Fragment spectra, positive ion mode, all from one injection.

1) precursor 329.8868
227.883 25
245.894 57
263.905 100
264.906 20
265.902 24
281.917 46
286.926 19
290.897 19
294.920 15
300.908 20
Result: Reads as inorganic or metal-containing ion. This scan alone may not settle the call. tR 13.1 min.

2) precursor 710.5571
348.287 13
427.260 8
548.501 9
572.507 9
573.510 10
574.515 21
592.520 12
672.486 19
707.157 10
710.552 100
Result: Probably HexCer 33:0;O2, C39H77NO8, as [M+Na]+. Another ion of the same compound would help confirm this. tR 11.8 min.
Assigned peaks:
  m/z 710.552 C39H77NNaO8+ (precursor)
  m/z 592.520 C33H70NO7+
  m/z 573.510 C34H69O6+
  m/z 548.501 C33H67NNaO3+

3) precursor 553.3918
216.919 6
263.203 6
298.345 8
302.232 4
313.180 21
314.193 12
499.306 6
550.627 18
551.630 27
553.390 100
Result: Best ion formula, uncertain: C30H58NaO5S+. tR 12.3 min.

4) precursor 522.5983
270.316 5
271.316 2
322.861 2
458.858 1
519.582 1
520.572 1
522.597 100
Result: Best ion formula, uncertain: C36H76N+. tR 12.2 min.

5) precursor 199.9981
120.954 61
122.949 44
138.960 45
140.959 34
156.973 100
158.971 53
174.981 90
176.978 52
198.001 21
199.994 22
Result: Not annotated. tR 13.1 min.

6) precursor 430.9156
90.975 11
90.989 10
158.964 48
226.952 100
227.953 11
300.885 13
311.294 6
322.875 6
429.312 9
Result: Reads as inorganic or metal-containing ion. tR 12.5 min.

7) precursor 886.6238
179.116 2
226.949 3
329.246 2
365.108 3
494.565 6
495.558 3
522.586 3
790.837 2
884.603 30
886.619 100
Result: Best ion formula, uncertain: C46H89NNaO13+. tR 11.8 min.

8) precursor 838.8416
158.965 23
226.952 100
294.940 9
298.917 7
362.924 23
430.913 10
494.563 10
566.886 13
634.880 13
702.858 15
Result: Reads as salt cluster ion (C12H8O20F6Na11+). This scan alone may not settle the call. tR 12.6 min.

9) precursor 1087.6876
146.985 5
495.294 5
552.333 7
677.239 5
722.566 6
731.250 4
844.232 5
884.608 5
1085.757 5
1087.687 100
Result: Best ion formula, uncertain: C54H100N2NaO18+. Another ion of the same compound would help confirm this. tR 11.0 min.

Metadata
Mass spectrometer: maXis
Study design: Subgingival and supragingival biofilms from adults with chronic periodontitis were sampled before and after a sodium hypochlorite or water rinse. Metabolite profiles were measured by LC-MS/MS and related to pocket depth and treatment over three visits.
Run details: time: baseline (visit 1); method: C18 reversed-phase UPLC, maXis Q-TOF, positive ESI; clinical group: chronic periodontitis
Study: Periodontitis
Keywords: periodontitis
